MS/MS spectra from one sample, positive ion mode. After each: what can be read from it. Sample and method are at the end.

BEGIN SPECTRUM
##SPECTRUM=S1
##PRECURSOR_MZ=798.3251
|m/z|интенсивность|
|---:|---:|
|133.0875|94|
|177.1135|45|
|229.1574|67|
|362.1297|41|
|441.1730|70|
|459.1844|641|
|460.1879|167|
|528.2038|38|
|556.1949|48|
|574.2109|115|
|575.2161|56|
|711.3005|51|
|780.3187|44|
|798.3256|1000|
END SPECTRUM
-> C35H49N7NaO13+; most likely C35H49N7O13 as [M+Na]+. No structure assigned. This ion alone may not settle the call. Confidence 0.89. Elutes at 7.2 min.
Peak assignments: m/z 798.3256 C35H49N7NaO13+ precursor; m/z 780.3187 C35H47N7NaO12+ (loss of H2O); m/z 711.3005 C34H43N6O11+ (loss of CH6NNaO2); m/z 177.1135 C9H13N4+

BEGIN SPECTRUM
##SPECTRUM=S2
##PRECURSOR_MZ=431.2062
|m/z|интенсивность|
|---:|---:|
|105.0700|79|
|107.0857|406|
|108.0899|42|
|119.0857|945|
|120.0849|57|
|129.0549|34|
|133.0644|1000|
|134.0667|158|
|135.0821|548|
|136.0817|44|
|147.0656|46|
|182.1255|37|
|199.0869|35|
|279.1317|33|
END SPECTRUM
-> Ion formula probably C24H31O7+. Confidence 0.58. Elutes at 7.6 min.
Peak assignments: m/z 147.0656 C6H11O4+; m/z 133.0644 C9H9O+; m/z 119.0857 C9H11+; m/z 107.0857 C8H11+; m/z 105.0700 C8H9+

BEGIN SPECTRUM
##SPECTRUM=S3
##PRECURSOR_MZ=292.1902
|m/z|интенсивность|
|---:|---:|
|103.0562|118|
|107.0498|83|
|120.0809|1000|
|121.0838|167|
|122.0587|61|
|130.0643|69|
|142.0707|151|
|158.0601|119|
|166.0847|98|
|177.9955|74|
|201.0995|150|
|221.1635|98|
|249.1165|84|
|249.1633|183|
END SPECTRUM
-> [M+H]+ of C17H25NO3; probably Phe-C8:0, CCCCCCCC(=O)NC(Cc1ccccc1)C(=O)O or a near isomer. Class: Carboxylic acids and derivatives. Confidence 0.77. Elutes at 8.6 min.
Peak assignments: m/z 158.0601 C10H8NO+ (loss of C7H18O2); m/z 130.0643 C9H8N+ (loss of C8H18O3); m/z 120.0809 C8H10N+ (loss of C9H16O3); m/z 107.0498 C7H7O+ (loss of C10H19NO2)
Chance of each structure for C17H25NO3 [M+H]+: Phe-C8:0, CCCCCCCC(=O)NC(Cc1ccccc1)C(=O)O, p=0.36; something else, p=0.64

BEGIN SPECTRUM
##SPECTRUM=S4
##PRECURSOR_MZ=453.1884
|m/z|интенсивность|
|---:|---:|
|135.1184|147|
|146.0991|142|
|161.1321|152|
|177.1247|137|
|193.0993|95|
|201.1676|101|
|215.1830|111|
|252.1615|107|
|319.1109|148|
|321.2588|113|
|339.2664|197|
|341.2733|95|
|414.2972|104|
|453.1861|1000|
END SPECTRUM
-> Ion formula probably C24H30NaO7+. This ion alone may not settle the call. Elutes at 7.5 min.

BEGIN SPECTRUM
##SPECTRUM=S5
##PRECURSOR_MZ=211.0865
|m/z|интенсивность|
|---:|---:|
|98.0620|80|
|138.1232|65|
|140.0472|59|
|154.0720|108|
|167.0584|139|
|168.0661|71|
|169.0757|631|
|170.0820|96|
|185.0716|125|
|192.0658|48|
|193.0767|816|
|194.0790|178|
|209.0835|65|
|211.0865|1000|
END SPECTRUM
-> Losses from the precursor: H2O to 193.0767, C2H2O to 169.0757. Ranked ion formulas (unconfirmed): C13H11N2O+ (35% of fragment height). Top candidate: [M+H]+ of C13H10N2O. Under C13H11N2O+: main product ions: 193.0767 C13H9N2+, 185.0716 C11H9N2O+, 169.0757 C11H9N2+. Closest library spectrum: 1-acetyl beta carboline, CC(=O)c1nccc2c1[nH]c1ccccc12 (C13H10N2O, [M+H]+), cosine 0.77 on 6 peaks; too weak to name it. Elutes at 7.3 min.

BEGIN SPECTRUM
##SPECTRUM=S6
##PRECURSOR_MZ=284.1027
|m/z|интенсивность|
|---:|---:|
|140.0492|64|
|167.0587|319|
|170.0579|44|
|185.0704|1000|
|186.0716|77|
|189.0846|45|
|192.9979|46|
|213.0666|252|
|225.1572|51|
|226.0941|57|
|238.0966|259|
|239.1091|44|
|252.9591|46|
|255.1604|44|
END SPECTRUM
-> C15H14N3O3+; most likely C15H13N3O3 as [M+H]+. No structure assigned. A better scan would help confirm this. Confidence 0.93. Elutes at 8.2 min.
Peak assignments: m/z 238.0966 C14H12N3O+ (loss of CH2O2); m/z 213.0666 C12H9N2O2+ (loss of C3H5NO); m/z 185.0704 C11H9N2O+ (loss of C4H5NO2); m/z 167.0587 C8H9NO3+•; m/z 140.0492 C10H6N+ (loss of C5H8N2O3)
Chance of each structure for C15H13N3O3 [M+H]+: 2-(9H-pyrido[3,4-b]indole-3-carbonylamino)propanoic acid, CC(NC(=O)c1cc2c(cn1)[nH]c1ccccc12)C(=O)O, p=0.26; CC(NC(=O)c1nccc2c1[nH]c1ccccc12)C(=O)O (in silico), p=0.13; something else, p=0.61

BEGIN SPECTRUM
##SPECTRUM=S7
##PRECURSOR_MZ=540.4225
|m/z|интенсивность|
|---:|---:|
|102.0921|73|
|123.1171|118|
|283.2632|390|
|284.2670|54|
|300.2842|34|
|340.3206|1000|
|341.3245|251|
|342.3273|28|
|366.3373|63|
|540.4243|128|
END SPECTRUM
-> C31H58NO6+; most likely C31H57NO6 as [M+H]+. No structure assigned. Confidence 0.81. Elutes at 7.9 min.
Peak assignments: m/z 540.4243 C31H58NO6+ precursor; m/z 366.3373 C23H44NO2+ (loss of C8H14O4); m/z 340.3206 C21H42NO2+; m/z 283.2632 C18H35O2+; m/z 123.1171 C9H15+; m/z 102.0921 C5H12NO+
Chance of each structure for C31H57NO6 [M+H]+: CCCCCCCCCCCCCCCC(=O)OCCN1C(C)(C)CC(OC(=O)CCC(=O)O)CC1(C)C (in silico), p=0.23; something else, p=0.77

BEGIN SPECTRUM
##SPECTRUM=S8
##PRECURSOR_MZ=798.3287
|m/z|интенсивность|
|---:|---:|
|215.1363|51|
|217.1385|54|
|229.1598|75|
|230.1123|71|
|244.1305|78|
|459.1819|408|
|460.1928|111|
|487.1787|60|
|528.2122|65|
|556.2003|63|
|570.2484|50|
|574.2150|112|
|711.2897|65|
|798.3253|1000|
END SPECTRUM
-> C35H49N7NaO13+; most likely C35H49N7O13 as [M+Na]+. No structure assigned. Class: Polypeptides. This ion alone may not settle the call. Confidence 0.86. Elutes at 8.1 min.
Peak assignments: m/z 798.3253 C35H49N7NaO13+ precursor; m/z 229.1598 C16H21O+; m/z 215.1363 C8H20N2NaO3+

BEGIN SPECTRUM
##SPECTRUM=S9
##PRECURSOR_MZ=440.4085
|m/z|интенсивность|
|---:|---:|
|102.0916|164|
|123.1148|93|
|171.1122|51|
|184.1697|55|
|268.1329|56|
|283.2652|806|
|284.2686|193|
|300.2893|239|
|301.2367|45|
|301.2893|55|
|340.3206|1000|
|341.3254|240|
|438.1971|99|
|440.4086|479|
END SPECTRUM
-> C27H54NO3+; most likely C27H53NO3 as [M+H]+. No structure assigned. A better scan would help confirm this. Confidence 0.87. Elutes at 7.8 min.
Peak assignments: m/z 440.4086 C27H54NO3+ precursor; m/z 340.3206 C21H42NO2+ (loss of C6H12O); m/z 300.2893 C18H38NO2+ (loss of C9H16O); m/z 184.1697 C11H22NO+; m/z 102.0916 C5H12NO+
Chance of each structure for C27H53NO3 [M+H]+: CCCCCCCCCCCCCCCC(=O)OCCN1C(C)(C)CC(O)CC1(C)C (in silico), p=0.17; something else, p=0.83

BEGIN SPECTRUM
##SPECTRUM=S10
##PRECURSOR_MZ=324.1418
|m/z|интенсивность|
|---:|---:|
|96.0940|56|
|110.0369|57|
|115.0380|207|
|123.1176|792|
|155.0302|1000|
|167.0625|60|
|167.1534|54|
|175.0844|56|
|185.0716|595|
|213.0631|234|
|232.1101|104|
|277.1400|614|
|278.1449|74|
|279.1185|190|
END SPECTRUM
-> Fragments with one fitting formula: 123.1176 C9H15+. No confident formula. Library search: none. Elutes at 7.7 min.

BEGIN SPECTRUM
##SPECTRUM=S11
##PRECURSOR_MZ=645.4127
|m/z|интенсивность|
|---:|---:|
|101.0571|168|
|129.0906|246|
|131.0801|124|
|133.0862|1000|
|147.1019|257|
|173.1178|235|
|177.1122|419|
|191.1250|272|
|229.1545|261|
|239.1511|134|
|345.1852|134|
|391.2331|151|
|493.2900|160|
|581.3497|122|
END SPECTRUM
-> Fragments with one fitting formula: 173.1178 C9H17O3+, 147.1019 C7H15O3+, 133.0862 C6H13O3+. Possible markers: 133.0862 (polyethylene glycol unit). No confident formula. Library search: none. Elutes at 7.4 min.

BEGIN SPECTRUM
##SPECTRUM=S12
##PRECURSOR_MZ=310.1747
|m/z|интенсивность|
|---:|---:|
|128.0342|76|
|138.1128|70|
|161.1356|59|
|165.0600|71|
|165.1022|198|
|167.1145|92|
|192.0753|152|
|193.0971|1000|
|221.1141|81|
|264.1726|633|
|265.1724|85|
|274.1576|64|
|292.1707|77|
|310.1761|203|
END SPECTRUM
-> C15H24N3O4+; most likely C15H23N3O4 as [M+H]+. No structure assigned. A better scan would help confirm this. Confidence 0.92. Elutes at 8.5 min.
Peak assignments: m/z 310.1761 C15H24N3O4+ precursor; m/z 193.0971 C10H13N2O2+ (loss of C5H11NO2); m/z 165.1022 C9H13N2O+ (loss of C6H11NO3); m/z 128.0342 C5H6NO3+ (loss of C10H18N2O)

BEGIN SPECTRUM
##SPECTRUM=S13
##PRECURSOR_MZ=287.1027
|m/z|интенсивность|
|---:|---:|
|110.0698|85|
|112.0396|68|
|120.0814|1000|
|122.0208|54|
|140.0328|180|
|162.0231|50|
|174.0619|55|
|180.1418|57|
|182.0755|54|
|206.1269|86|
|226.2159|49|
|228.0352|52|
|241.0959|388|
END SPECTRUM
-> C15H15N2O4+; most likely C15H14N2O4 as [M+H]+. No structure assigned. A better scan would help confirm this. Confidence 0.77. Elutes at 8.6 min.
Peak assignments: m/z 241.0959 C14H13N2O2+ (loss of CH2O2); m/z 120.0814 C8H10N+ (loss of C7H5NO4); m/z 112.0396 C5H6NO2+ (loss of C10H9NO2)

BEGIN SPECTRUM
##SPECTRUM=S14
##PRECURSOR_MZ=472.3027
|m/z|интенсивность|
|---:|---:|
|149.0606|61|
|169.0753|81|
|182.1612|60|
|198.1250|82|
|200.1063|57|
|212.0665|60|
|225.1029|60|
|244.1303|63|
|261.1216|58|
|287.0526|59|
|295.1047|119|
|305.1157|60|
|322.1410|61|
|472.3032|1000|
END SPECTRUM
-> Ion formula C26H43NNaO5+; adduct and structure open. This ion alone may not settle the call. Elutes at 7.5 min.

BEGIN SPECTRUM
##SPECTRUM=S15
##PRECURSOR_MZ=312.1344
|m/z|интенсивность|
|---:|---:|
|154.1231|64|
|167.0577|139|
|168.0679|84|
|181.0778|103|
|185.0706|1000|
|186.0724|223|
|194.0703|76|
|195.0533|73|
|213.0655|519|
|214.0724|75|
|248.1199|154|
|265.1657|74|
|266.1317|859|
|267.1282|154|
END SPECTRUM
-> C17H18N3O3+; most likely C17H17N3O3 as [M+H]+. No structure assigned. A better scan would help confirm this. Confidence 0.93. Elutes at 8.7 min.
Peak assignments: m/z 213.0655 C12H9N2O2+ (loss of C5H9NO); m/z 194.0703 C12H8N3+ (loss of C5H10O3); m/z 185.0706 C11H9N2O+ (loss of C6H9NO2); m/z 167.0577 C8H9NO3+•
Chance of each structure for C17H17N3O3 [M+H]+: CC(C)C(NC(=O)c1cc2c(cn1)[nH]c1ccccc12)C(=O)O, p=0.28; CC(C)C(NC(=O)c1nccc2c1[nH]c1ccccc12)C(=O)O (in silico), p=0.08; something else, p=0.64

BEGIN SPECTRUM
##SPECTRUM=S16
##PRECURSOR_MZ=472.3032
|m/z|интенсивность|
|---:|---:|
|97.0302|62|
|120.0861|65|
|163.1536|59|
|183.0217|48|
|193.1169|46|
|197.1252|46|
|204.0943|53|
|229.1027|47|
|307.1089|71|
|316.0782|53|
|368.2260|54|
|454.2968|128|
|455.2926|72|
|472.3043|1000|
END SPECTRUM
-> Ion formula probably C26H43NNaO5+. A better scan would help confirm this. Elutes at 8.6 min.

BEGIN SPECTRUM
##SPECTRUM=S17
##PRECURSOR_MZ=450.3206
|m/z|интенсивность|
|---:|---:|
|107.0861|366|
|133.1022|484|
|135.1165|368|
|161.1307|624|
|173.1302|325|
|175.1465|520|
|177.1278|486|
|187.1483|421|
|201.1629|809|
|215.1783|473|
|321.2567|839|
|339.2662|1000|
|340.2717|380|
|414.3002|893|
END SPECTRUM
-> Ion formula C26H44NO5+; adduct and structure open. A better scan would help confirm this. Elutes at 7.4 min.

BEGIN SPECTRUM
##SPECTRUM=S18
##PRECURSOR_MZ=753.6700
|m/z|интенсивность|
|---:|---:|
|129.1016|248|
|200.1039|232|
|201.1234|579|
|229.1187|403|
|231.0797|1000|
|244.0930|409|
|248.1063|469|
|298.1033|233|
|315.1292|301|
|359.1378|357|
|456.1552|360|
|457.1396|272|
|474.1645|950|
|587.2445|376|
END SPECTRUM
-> No confident formula. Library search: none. Elutes at 7.2 min.

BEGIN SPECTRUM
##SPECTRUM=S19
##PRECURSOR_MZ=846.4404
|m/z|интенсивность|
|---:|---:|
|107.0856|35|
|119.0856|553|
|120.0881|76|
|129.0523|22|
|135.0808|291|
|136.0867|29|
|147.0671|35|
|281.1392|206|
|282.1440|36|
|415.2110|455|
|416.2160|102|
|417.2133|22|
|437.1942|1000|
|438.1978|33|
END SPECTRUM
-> Fragments with one fitting formula: 135.0808 C9H11O+, 119.0856 C9H11+. No confident formula. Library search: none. Elutes at 7.6 min.

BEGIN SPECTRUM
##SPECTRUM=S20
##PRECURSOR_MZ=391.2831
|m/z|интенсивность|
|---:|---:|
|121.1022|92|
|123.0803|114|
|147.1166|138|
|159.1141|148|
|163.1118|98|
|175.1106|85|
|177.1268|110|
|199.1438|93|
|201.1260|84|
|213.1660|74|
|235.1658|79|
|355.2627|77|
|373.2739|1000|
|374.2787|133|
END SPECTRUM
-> C24H39O4+; most likely C24H38O4 as [M+H]+. No structure assigned. A better scan would help confirm this. Confidence 0.71. Elutes at 7.7 min.
Peak assignments: m/z 373.2739 C24H37O3+ (loss of H2O); m/z 355.2627 C24H35O2+ (loss of 2 H2O); m/z 177.1268 C12H17O+; m/z 163.1118 C11H15O+; m/z 147.1166 C11H15+; m/z 123.0803 C8H11O+; m/z 121.1022 C9H13+

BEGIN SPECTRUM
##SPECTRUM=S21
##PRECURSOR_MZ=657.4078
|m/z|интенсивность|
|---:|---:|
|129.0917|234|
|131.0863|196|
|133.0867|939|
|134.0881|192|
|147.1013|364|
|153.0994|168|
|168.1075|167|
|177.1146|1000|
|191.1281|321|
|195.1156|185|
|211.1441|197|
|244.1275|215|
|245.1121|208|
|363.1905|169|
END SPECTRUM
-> Fragments with one fitting formula: 133.0867 C6H13O3+, 131.0863 C10H11+, 129.0917 C7H13O2+. Possible markers: 133.0867 (polyethylene glycol unit). No confident formula. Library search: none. Elutes at 7.1 min.

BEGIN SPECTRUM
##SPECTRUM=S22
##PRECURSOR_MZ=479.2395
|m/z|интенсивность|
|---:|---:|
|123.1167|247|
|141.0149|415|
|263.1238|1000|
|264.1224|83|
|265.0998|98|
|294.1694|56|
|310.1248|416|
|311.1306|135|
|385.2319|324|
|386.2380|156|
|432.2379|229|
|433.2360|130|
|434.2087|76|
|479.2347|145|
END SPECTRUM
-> C22H36N2NaO8+; most likely C22H36N2O8 as [M+Na]+. No structure assigned. Confidence 0.87. Elutes at 8.7 min.
Peak assignments: m/z 479.2347 C22H36N2NaO8+ precursor; m/z 310.1248 C13H21NNaO6+ (loss of C9H15NO2); m/z 294.1694 C16H24NO4+ (loss of C6H12NNaO4); m/z 265.0998 C7H18N2NaO7+; m/z 264.1224 C14H18NO4+; m/z 263.1238 C10H19N2O6+; m/z 123.1167 C9H15+

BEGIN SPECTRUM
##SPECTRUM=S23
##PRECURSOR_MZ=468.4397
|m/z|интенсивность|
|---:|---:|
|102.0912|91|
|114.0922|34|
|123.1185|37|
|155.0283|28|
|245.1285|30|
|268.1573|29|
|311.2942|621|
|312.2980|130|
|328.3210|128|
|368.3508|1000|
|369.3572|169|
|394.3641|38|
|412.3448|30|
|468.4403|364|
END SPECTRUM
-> [M+H]+ of C29H57NO3; a weak lead is CCCCCCCCCCCCCCCCCC(=O)OCCN1C(C)(C)CC(O)CC1(C)C or something close to it. A better scan would help confirm this. Confidence 0.65. Elutes at 8.3 min.
Peak assignments: m/z 468.4403 C29H58NO3+ precursor; m/z 368.3508 C23H46NO2+ (loss of C6H12O); m/z 328.3210 C20H42NO2+ (loss of C9H16O); m/z 311.2942 C20H39O2+ (loss of C9H19NO); m/z 102.0912 C5H12NO+
Chance of each structure for C29H57NO3 [M+H]+: CCCCCCCCCCCCCCCCCC(=O)OCCN1C(C)(C)CC(O)CC1(C)C, p=0.65; something else, p=0.35

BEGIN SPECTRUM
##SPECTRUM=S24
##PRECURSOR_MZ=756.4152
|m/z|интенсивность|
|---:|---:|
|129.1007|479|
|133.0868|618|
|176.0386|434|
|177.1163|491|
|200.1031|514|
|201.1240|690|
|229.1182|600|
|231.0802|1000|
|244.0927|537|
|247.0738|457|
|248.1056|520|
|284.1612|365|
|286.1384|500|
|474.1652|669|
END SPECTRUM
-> No confident formula. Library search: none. Elutes at 7.3 min.

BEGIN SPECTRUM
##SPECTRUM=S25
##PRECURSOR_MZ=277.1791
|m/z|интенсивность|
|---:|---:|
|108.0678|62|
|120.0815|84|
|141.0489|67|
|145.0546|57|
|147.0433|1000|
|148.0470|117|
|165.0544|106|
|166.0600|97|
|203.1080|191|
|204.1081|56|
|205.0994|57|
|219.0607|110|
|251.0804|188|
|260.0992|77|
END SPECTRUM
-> C17H25O3+; most likely C17H24O3 as [M+H]+. No structure assigned. Confidence 0.89. Elutes at 8.1 min.
Peak assignments: m/z 165.0544 C9H9O3+ (loss of C8H16); m/z 147.0433 C9H7O2+ (loss of C8H18O)

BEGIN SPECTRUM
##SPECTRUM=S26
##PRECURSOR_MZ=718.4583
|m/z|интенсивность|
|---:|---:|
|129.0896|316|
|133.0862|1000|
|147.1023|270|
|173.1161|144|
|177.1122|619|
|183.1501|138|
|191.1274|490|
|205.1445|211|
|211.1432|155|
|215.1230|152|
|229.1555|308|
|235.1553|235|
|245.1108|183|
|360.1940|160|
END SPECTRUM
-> Fragments with one fitting formula: 147.1023 C7H15O3+, 133.0862 C6H13O3+. Possible markers: 133.0862 (polyethylene glycol unit). No confident formula. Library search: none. Elutes at 7.3 min.

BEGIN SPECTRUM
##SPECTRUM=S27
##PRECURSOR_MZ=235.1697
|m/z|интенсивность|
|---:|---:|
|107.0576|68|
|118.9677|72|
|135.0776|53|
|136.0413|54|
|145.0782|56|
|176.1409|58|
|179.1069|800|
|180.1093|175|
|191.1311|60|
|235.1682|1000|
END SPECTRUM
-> Likely 3,5-Ditert-butyl-4-hydroxybenzaldehyde, CC(C)(C)c1cc(C=O)cc(C(C)(C)C)c1O (C15H22O2, [M+H]+). A better scan would help confirm this. Confidence 0.83. Elutes at 8.4 min.
Peak assignments: m/z 235.1682 C15H23O2+ precursor; m/z 179.1069 C11H15O2+ from *c1cc(C=O)cc(C(C)(C)C)c1O
Chance of each structure for C15H22O2 [M+H]+: 3,5-Ditert-butyl-4-hydroxybenzaldehyde, CC(C)(C)c1cc(C=O)cc(C(C)(C)C)c1O, p=0.83; 3,5-Di-tert-butylsalicylaldehyde, CC(C)(C)c1cc(C=O)c(O)c(C(C)(C)C)c1, p=0.04; something else, p=0.13

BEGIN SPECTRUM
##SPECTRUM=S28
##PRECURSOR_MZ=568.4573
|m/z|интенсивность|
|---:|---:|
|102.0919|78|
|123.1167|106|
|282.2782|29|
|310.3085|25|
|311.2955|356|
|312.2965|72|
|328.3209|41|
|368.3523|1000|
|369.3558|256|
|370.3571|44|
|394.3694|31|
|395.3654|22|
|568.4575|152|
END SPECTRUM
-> C33H62NO6+; most likely C33H61NO6 as [M+H]+. No structure assigned. Confidence 0.85. Elutes at 8.4 min.
Peak assignments: m/z 568.4575 C33H62NO6+ precursor; m/z 368.3523 C23H46NO2+; m/z 328.3209 C20H42NO2+; m/z 311.2955 C20H39O2+; m/z 123.1167 C9H15+; m/z 102.0919 C5H12NO+
Chance of each structure for C33H61NO6 [M+H]+: CCCCCCCCCCCCCCCCCC(=O)OCCN1C(C)(C)CC(OC(=O)CCC(=O)O)CC1(C)C (in silico), p=0.21; something else, p=0.79

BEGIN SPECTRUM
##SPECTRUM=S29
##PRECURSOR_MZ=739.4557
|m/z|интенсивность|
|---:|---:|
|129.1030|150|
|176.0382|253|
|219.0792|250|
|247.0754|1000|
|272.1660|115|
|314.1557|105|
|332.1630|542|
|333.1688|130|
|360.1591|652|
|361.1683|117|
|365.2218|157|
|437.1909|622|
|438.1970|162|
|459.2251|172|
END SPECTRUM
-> Fragments with one fitting formula: 129.1030 C6H13N2O+. No confident formula. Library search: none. Elutes at 7.7 min.

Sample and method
Instrument: maXis
Sample: run type: medium control; method: C18 reversed phase, maXis Q-TOF, ESI positive; extract: methanol-water (4:1); medium: BHI with XAD16
Dataset: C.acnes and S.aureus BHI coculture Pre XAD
Tags: S. aureus, C. acnes, Coculture, skin microorganism
